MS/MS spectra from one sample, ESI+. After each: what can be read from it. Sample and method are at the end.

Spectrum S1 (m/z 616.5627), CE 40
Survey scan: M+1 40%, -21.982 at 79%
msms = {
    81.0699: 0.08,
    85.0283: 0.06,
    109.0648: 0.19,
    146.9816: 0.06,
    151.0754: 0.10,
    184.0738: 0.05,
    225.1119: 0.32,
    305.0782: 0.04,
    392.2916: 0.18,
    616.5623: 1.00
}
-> Small ions: 109.0648 C7H9O+, 85.0283 C4H5O2+, 81.0699 C6H9+. No formula scored well. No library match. RT = 10.1 min

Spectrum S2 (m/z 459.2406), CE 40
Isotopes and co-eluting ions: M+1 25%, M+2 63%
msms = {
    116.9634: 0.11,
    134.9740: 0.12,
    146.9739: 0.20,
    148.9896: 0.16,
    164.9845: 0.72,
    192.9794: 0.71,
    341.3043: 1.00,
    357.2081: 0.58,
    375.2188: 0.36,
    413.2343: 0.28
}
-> Losses from the precursor: CH2O2 to 413.2343. No formula scored well. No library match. RT = 10.1 min

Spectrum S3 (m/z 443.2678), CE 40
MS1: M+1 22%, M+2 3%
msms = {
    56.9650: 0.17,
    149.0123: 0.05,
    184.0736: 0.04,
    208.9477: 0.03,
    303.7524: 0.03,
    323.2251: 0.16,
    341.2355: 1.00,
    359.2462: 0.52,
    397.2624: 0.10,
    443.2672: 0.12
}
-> Losses from the precursor: CH2O2 to 397.2624. Ranked ion formulas (unconfirmed): C21H39N4O4S+ (69% of fragment height). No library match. RT = 10.1 min

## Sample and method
Species: Homo sapiens
MS platform: Thermo Q Exactive HF-X Orbitrap
Material: monocytes (cultured cells)
Treatment: beta-glucan
Method: reversed phase C18, positive mode
Sample: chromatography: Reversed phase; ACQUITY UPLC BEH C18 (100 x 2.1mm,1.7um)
Title: Lactate activates trained immunity by fueling the tricarboxylic acid cycle and regulating histone lactylation
